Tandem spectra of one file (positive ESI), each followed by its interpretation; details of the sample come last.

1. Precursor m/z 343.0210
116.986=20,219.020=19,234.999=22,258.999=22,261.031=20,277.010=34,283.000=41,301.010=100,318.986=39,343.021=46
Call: Reads as metal adduct ion. Collision energy 27.5.

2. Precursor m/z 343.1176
137.060=66 C8H9O2+,201.055=49 C12H9O3+,205.065=42 C15H9O+,233.060=38 C16H9O2+,237.091=34,250.063=34 C16H10O3+•,265.086=73 C17H13O3+ (C2H6O3 lost),293.081=63 C18H13O4+ (CH6O2 lost),307.096=79 C19H15O4+ (2 H2O lost),325.107=100 C19H17O5+ (H2O lost)
Call: Tentatively Decarboxylated 8,5'-diferulic acid, COc1cc(C=Cc2cc(C=CC(=O)O)cc(OC)c2O)ccc1O or a related isomer (C19H18O6, [M+H]+). Collision energy 27.5.
Structure candidates for C19H18O6 [M+H]+, most likely first: Decarboxylated 8,5'-diferulic acid, COc1cc(C=Cc2cc(C=CC(=O)O)cc(OC)c2O)ccc1O, p=8% | COc1cc(C=Cc2cc(O)c(OC)cc2C=CC(=O)O)ccc1O, p=8% | other, p=84%

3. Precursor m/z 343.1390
69.034=13 C4H5O+,79.055=9 C6H7+,85.029=17 C4H5O2+,95.050=26 C6H7O+,107.050=16 C7H7O+,135.044=100 C8H7O2+,151.039=10 C8H7O3+,163.112=43 C11H15O+,177.055=14 C10H9O3+,195.065=11 C10H11O4+
Call: Likely formula C16H22O8 ([M+H]+, ion C16H23O8+). Collision energy 27.5.

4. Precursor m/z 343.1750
69.034=17 C4H5O+,85.029=33 C4H5O2+,95.050=27 C6H7O+,97.029=11 C5H5O2+,107.050=10 C7H7O+,121.101=12 C9H13+,135.044=61 C8H7O2+,145.101=17 C11H13+,163.112=100 C11H15O+,181.122=20 C11H17O2+
Call: Likely formula C17H26O7 ([M+H]+, ion C17H27O7+). Collision energy 27.5.
Structure candidates for C17H26O7 [M+H]+, most likely first: Jasmolone glucoside, CCC=CCC1=C(C)C(OC2OC(CO)C(O)C(O)C2O)CC1=O, p=13% | other, p=87%

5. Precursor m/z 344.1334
69.034=19 C4H5O+,85.029=35 C4H5O2+,97.029=15 C5H5O2+,119.049=14 C8H7O+,136.076=47 C8H10NO+,147.044=58 C9H7O2+,164.071=35 C9H10NO2+,165.055=34 C9H9O3+,182.081=57 C9H12NO3+,344.133=100 precursor
Call: Likely formula C15H21NO8 ([M+H]+, ion C15H22NO8+). Collision energy 27.5.

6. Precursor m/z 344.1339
69.034=3,85.029=17 C4H5O2+,91.055=7 C7H7+,97.029=3,119.049=17 C8H7O+,123.044=3,135.044=3,136.048=4,147.044=100 C9H7O2+,165.055=47 C9H9O3+
Call: Tentatively Coumaroyl Hexoside, O=C(C=Cc1ccc(O)cc1)OC1OC(CO)C(O)C(O)C1O or a related isomer (C15H18O8, [M+NH4]+). Likely class: Cinnamic acids and derivatives. Collision energy 27.5.
Structure candidates for C15H18O8 [M+NH4]+, most likely first: Coumaroyl Hexoside, O=C(C=Cc1ccc(O)cc1)OC1OC(CO)C(O)C(O)C1O, p=54% | O=C(C=Cc1ccccc1O)OC1OC(CO)C(O)C(O)C1O, p=5% | O=C(C=Cc1ccc(O)cc1)OCC1OC(O)C(O)C(O)C1O, p=4% | O=C(O)C=Cc1ccc(OC2OC(CO)C(O)C(O)C2O)cc1, p=4% | other, p=33%

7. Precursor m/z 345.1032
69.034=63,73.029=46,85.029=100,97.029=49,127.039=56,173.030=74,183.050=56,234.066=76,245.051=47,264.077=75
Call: Precursor loses C6H10O5 to 183.050. By mass alone: 127.039 C6H7O3+, 97.029 C5H5O2+, 85.029 C4H5O2+. Collision energy 27.5.

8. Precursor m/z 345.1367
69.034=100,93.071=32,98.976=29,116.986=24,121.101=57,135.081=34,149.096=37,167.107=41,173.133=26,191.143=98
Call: By mass alone: 173.133 C13H17+, 149.096 C10H13O+, 135.081 C9H11O+, 121.101 C9H13+, 93.071 C7H9+. Collision energy 27.5.

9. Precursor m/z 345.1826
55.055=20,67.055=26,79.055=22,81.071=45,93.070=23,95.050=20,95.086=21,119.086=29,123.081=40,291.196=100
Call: By mass alone: 123.081 C8H11O+, 119.086 C9H11+, 95.086 C7H11+, 95.050 C6H7O+, 93.070 C7H9+, 81.071 C6H9+, 79.055 C6H7+. Collision energy 27.5.

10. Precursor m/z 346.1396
82.066=14 C5H8N+,86.097=3,96.081=21 C6H10N+,100.076=3,124.076=35 C7H10NO+,142.086=100 C7H12NO2+,147.055=7 C8H7N2O+,205.061=23 C10H9N2O3+,302.196=4,346.140=10 precursor
Call: Likely formula C17H19N3O5 ([M+H]+, ion C17H20N3O5+). Collision energy 27.5.
Structure candidates for C17H19N3O5 [M+H]+, most likely first: O=C(O)C1CCCN(CCc2ncc(-c3cccc([N+](=O)[O-])c3)o2)C1, p=8% | CN1C(=O)c2ccc(NC(=O)CN3CCCC(C(=O)O)C3)cc2C1=O, p=3% | other, p=89%

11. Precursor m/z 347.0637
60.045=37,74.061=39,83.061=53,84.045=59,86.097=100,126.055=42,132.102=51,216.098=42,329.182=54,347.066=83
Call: By mass alone: 132.102 C6H14NO2+, 126.055 C6H8NO2+, 86.097 C5H12N+, 84.045 C4H6NO+, 83.061 C4H7N2+. Collision energy 27.5.

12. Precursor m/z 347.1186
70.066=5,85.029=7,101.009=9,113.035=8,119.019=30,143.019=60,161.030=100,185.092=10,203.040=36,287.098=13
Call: Precursor loses C2H4O2 to 287.098. By mass alone: 113.035 C4H5N2O2+, 85.029 C4H5O2+. Collision energy 27.5.

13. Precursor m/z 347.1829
56.966=1,81.071=1 C6H9+,91.055=1 C7H7+,93.070=1 C7H9+,95.086=1 C7H11+,97.065=1 C6H9O+,105.070=1 C8H9+,107.086=1 C8H11+,329.173=1 C18H26NaO4+ (H2O lost),347.183=100 precursor
Call: Likely formula C18H28O5 ([M+Na]+, ion C18H28NaO5+). Collision energy 27.5.

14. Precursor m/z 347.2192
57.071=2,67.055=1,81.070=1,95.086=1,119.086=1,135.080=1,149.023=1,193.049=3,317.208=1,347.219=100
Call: By mass alone: 119.086 C9H11+, 95.086 C7H11+, 81.070 C6H9+, 67.055 C5H7+. Collision energy 27.5.

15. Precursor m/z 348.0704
85.029=8 C4H5O2+,97.029=3,98.985=3,123.044=6,136.062=100 C5H6N5+ protonated adenine,164.995=2,169.050=3,348.070=7 precursor
Call: [M+H]+ of C10H14N5O7P, probably adenosine 5'-monophosphate, Nc1ncnc2c1ncn2C1OC(COP(=O)(O)O)C(O)C1O. Collision energy 27.5.
Structure candidates for C10H14N5O7P [M+H]+, most likely first: adenosine 5'-monophosphate, Nc1ncnc2c1ncn2C1OC(COP(=O)(O)O)C(O)C1O, p=77% | 2'-Adenylic acid, Nc1ncnc2c1ncn2C1OC(CO)C(O)C1OP(=O)(O)O, p=5% | 3'-AMP, Nc1ncnc2c1ncn2C1OC(CO)C(OP(=O)(O)O)C1O, p=4% | 7-(5-O-phosphono-ribofuranosyl)-7H-purin-2-amine, N=c1nc2ncn(C3OC(COP(=O)(O)O)C(O)C3O)c2c[nH]1, p=3% | other, p=11%

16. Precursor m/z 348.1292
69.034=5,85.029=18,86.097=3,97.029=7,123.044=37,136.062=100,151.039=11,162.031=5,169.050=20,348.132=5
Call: Likely formula C14H18O9 ([M+NH4]+, ion C14H22NO9+). Collision energy 27.5.

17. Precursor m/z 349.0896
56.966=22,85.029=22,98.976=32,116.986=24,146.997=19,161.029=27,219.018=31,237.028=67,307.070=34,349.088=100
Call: By mass alone: 85.029 C4H5O2+. Collision energy 27.5.

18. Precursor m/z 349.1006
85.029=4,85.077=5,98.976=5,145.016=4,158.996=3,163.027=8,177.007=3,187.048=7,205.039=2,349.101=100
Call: Precursor loses C6H10O5 to 187.048. By mass alone: 85.077 C4H9N2+. Collision energy 27.5.

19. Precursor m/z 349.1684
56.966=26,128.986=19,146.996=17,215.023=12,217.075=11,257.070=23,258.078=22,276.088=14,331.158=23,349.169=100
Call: Reads as metal adduct ion. Collision energy 27.5.

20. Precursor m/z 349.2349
67.055=5 C5H7+,69.071=4 C5H9+,79.055=5 C6H7+,81.071=7 C6H9+,95.086=5 C7H11+,107.086=5 C8H11+,109.065=5 C7H9O+,123.081=13 C8H11O+,179.143=21 C12H19O+,349.234=100 precursor
Call: Best ion formula, uncertain: C19H34NaO4+. Collision energy 27.5.

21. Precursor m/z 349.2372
55.055=52 C4H7+,56.966=72,67.055=57 C5H7+,79.055=100 C6H7+,81.071=60 C6H9+,91.055=49 C7H7+,93.070=62 C7H9+,105.070=59 C8H9+,107.086=63 C8H11+,275.201=53 C18H27O2+ (C3H6O2 lost)
Call: A weak lead: MG 18:4;O, C21H34O5, [M+H-H2O]+. Collision energy 27.5.

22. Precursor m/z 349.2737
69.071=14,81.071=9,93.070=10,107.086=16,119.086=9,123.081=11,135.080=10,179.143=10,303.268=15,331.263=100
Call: The ion is C22H37O3+. Collision energy 27.5.

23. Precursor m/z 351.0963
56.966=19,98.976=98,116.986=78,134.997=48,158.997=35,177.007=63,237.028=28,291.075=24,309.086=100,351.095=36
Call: Probably not a sample metabolite as such: calcium adduct ion, CaC12H23O9+. Collision energy 27.5.

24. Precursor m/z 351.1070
79.055=5 C6H7+,83.050=6 C5H7O+,95.050=11 C6H7O+,107.050=4 C7H7O+,111.044=7 C6H7O2+,135.044=100 C8H7O2+,139.039=19 C7H7O3+,157.050=8 C7H9O4+,177.055=6 C10H9O3+,195.065=5 C10H11O4+
Call: Best ion formula, uncertain: C17H19O8+. Collision energy 27.5.

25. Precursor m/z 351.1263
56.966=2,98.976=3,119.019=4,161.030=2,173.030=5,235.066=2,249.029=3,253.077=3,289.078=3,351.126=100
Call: No annotation. Collision energy 27.5.

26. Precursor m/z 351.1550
200.094=8 C12H12N2O+•,201.102=9 C12H13N2O+,213.102=9 C13H13N2O+,215.118=20 C13H15N2O+,219.113=10 C12H15N2O2+,242.105=12 C14H14N2O2+•,297.124=7 C17H17N2O3+ (3 H2O lost),315.134=18 C17H19N2O4+ (2 H2O lost),333.144=19,351.155=100 precursor
Call: Likely formula C17H22N2O6 ([M+H]+, ion C17H23N2O6+). Collision energy 27.5.

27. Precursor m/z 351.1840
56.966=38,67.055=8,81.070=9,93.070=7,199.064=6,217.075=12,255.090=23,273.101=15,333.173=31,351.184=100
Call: By mass alone: 93.070 C7H9+, 81.070 C6H9+. Collision energy 27.5.

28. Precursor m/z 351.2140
81.071=5 C6H9+,93.071=3 C7H9+,95.086=5 C7H11+,105.070=3 C8H9+,107.086=4 C8H11+,119.086=3 C9H11+,123.117=2 C9H15+,159.117=3 C12H15+,227.180=3 C17H23+,351.214=100 precursor
Call: Best ion formula, uncertain: C18H32NaO5+. Collision energy 27.5.

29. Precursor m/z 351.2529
67.055=23 C5H7+,79.055=28 C6H7+,81.071=54 C6H9+,93.070=32 C7H9+,105.070=22 C8H9+,107.086=24 C8H11+,133.101=22 C10H13+,137.060=100 C8H9O2+,259.206=27 C18H27O+ (C3H8O3 lost),277.180=32 C17H25O3+ (C4H10O lost)
Call: A weak lead: MG 18:4, C21H34O4, [M+H]+. Collision energy 27.5.

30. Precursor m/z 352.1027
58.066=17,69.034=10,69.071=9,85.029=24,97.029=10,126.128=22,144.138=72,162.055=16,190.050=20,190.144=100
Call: Precursor loses C6H10O5 to 190.050. By mass alone: 144.138 C8H18NO+, 126.128 C8H16N+, 97.029 C5H5O2+, 85.029 C4H5O2+. Candidate ion formulas, none certain: C17H22NO3S2+, score 0.09. Collision energy 27.5.

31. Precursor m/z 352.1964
81.071=58 C6H9+,99.081=100 C6H11O+,130.065=21 C9H8N+,132.081=28 C9H10N+,144.081=22 C10H10N+,155.107=42 C9H15O2+,159.092=51,167.070=24 C9H11O3+,173.117=52 C9H17O3+,335.140=23
Call: Best ion formula, uncertain: C15H30NO8+. Collision energy 27.5.

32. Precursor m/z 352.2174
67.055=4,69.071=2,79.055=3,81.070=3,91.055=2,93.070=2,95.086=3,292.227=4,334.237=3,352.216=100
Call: By mass alone: 95.086 C7H11+, 93.070 C7H9+, 91.055 C7H7+, 81.070 C6H9+, 79.055 C6H7+. Collision energy 27.5.

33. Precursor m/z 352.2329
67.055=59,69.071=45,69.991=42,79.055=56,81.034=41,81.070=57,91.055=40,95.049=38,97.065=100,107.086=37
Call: By mass alone: 107.086 C8H11+, 97.065 C6H9O+, 95.049 C6H7O+, 91.055 C7H7+, 81.070 C6H9+, 81.034 C5H5O+, 79.055 C6H7+, 69.071 C5H9+. Collision energy 27.5.

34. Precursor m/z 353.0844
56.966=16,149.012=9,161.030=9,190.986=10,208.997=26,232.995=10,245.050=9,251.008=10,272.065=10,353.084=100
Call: Not annotated. Collision energy 27.5.

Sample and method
Source given for the study: Hydrangea macrophylla
Mass spectrometer: Q Exactive
Data set: Reference metabolome of Hydrangea macrophylla, several tissues, redundant spectra removed
